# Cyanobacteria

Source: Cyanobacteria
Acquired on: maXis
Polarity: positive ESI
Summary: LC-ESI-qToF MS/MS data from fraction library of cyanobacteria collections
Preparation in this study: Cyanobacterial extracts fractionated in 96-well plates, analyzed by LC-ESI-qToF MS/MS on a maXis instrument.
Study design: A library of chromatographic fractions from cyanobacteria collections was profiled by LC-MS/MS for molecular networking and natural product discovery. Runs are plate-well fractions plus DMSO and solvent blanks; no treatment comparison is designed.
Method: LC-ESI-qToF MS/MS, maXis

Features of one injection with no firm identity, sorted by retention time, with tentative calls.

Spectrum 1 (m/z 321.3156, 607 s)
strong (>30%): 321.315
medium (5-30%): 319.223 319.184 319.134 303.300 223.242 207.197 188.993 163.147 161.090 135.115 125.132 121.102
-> Tentative composition C22H41O+. Another ion of the same compound would help confirm this.

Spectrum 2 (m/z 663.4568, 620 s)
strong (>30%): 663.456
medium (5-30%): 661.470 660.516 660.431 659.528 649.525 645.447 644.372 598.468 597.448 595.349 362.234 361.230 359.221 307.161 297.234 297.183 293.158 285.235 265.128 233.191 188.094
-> Tentative composition C42H64O4P+. A better scan would help confirm this.

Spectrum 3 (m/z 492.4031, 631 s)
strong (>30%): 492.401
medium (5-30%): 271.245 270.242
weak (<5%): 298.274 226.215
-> [M+Na]+ of C28H55NO4; a weak lead is 2-[dodecanoyl(2-hydroxyethyl)amino]ethyl dodecanoate, CCCCCCCCCCCC(=O)OCCN(CCO)C(=O)CCCCCCCCCCC or something close to it.
Peak formulas, by exact mass: 270.242 C16H32NO2+; 298.274 C18H36NO2+; 492.401 C28H55NNaO4+ precursor
Structure candidates for C28H55NO4 [M+Na]+, most likely first: 2-[dodecanoyl(2-hydroxyethyl)amino]ethyl dodecanoate, CCCCCCCCCCCC(=O)OCCN(CCO)C(=O)CCCCCCCCCCC 51%; other 49%

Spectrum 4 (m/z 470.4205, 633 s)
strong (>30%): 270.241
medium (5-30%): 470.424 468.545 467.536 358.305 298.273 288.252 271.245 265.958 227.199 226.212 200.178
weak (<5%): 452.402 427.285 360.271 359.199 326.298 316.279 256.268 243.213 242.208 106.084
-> Tentative composition C28H56NO4+.
Peak formulas, by exact mass: 227.199 C14H27O2+; 270.241 C16H32NO2+; 288.252 C16H34NO3+; 298.273 C18H36NO2+; 470.424 C28H56NO4+ precursor

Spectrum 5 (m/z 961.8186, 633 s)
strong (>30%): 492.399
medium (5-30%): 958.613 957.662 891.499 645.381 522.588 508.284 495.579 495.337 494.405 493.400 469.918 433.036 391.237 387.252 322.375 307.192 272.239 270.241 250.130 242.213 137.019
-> Tentative composition C56H110N2NaO8+. Another ion of the same compound would help confirm this.
Peak formulas, by exact mass: 137.019 C2H5N2O5+; 242.213 C14H28NO2+; 250.130 C10H20NO6+; 270.241 C16H32NO2+; 272.239 C19H30N+; 307.192 C18H27O4+; 492.399 C28H55NNaO4+

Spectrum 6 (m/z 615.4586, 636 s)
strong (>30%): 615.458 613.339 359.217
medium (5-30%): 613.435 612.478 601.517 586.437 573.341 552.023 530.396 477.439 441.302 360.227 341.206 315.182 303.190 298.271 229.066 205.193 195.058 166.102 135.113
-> Tentative composition C36H64NaO6+.

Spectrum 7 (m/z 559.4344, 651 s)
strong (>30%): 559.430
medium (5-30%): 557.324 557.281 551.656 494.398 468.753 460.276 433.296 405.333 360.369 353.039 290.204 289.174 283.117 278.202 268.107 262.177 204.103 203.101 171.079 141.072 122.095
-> Tentative composition C33H60NaO5+. Another ion of the same compound would help confirm this.

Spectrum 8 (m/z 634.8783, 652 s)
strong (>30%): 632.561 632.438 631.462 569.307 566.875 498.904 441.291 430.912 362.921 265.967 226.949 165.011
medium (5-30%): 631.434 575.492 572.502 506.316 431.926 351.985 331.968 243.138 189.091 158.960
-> Likely inorganic or metal-containing ion. A better scan would help confirm this.

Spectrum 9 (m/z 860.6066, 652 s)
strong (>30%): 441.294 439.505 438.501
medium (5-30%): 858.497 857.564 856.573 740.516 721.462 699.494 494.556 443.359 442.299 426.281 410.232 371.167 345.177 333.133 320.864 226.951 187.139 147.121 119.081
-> Tentative composition C52H84NaO8+. What was isolated is the M+1 isotope of that ion.

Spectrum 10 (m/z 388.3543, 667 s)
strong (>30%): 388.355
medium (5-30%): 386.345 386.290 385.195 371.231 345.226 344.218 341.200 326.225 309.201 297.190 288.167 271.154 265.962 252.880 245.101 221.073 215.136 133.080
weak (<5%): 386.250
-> Tentative composition C24H47NNaO+. Another ion of the same compound would help confirm this.

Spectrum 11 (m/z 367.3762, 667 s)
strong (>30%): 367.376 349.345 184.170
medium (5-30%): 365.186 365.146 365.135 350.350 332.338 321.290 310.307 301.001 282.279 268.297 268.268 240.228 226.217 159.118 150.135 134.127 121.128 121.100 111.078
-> Tentative composition C24H48NO+. What was isolated is the M+1 isotope of that ion.

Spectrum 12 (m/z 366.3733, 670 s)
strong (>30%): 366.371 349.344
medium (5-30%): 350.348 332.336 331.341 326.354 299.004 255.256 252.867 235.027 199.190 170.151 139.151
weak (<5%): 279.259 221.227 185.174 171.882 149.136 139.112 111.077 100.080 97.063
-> Probably FA 24:1 amide, C24H47NO, as [M+H]+.

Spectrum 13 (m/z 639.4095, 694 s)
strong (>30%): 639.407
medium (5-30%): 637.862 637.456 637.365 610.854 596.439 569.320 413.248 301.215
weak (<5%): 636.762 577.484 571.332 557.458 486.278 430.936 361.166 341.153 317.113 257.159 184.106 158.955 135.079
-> Tentative composition C33H60NaO10+. A better scan would help confirm this.

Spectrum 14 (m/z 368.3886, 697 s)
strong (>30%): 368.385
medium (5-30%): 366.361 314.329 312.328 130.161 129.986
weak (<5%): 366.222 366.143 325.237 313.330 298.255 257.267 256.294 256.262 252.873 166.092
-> Tentative composition C24H50NO+.

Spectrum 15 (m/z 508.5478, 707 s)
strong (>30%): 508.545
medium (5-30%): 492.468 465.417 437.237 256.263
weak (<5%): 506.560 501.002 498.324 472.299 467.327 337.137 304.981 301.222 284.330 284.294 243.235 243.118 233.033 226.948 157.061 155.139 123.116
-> Tentative composition C34H70NO+. A better scan would help confirm this.

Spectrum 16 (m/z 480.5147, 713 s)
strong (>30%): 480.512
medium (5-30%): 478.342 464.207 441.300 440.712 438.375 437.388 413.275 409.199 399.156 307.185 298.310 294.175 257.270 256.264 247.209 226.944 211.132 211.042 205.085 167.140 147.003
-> Tentative composition C32H66NO+.

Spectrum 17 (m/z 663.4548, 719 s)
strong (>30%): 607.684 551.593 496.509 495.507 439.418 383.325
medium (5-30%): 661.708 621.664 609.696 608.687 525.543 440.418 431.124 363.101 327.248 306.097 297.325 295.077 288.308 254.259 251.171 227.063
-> The ion is C42H64O4P+. A better scan would help confirm this.

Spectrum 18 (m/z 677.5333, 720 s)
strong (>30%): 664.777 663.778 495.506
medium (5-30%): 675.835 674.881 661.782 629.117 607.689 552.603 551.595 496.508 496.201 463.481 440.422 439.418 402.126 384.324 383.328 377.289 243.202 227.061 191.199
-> Likely inorganic or metal-containing ion.

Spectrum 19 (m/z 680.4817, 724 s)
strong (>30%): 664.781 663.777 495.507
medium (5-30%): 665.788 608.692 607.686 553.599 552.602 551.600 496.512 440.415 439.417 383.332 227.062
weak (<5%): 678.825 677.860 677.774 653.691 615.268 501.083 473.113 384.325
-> Tentative composition C42H67NO4P+. A better scan would help confirm this. Some main peaks are unassigned, so the spectrum may be mixed.

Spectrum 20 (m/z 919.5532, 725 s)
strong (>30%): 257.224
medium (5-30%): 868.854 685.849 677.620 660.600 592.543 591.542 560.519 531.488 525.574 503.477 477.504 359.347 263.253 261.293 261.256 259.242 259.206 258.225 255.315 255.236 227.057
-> Tentative composition C47H85O13P2+.
Peak formulas, by exact mass: 257.224 C19H29+; 259.206 C18H27O+; 259.242 C19H31+; 261.256 C19H33+; 477.504 C33H65O+

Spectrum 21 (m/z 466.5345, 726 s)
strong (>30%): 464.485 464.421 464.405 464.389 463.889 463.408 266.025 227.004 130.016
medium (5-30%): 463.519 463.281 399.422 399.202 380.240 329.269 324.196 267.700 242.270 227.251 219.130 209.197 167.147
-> Tentative composition C32H68N+. A better scan would help confirm this. Some main peaks are unassigned, so the spectrum may be mixed.

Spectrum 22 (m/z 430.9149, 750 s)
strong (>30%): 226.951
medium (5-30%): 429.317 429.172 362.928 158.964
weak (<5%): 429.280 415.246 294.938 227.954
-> Likely inorganic or metal-containing ion.
